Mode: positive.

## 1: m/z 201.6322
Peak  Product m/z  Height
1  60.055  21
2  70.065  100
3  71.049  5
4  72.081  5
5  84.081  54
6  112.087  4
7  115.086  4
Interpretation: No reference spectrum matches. Formula: undetermined. Observed at 0.7 min.

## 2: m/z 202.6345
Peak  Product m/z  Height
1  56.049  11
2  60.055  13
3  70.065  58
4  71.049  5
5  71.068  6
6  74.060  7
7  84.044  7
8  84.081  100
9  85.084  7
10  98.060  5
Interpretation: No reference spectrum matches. Formula: undetermined. Observed at 0.7 min.

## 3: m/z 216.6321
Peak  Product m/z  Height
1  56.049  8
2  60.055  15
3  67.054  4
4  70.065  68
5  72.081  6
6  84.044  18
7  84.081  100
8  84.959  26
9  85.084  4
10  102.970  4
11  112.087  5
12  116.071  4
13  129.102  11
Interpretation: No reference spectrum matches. Formula: undetermined. Observed at 0.7 min.

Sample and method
Source: Amycolatopsis japonicum
Mass spectrometer: Orbitrap ID-X
Preparation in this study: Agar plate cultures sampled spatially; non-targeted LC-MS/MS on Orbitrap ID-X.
Setting: agar plate
Data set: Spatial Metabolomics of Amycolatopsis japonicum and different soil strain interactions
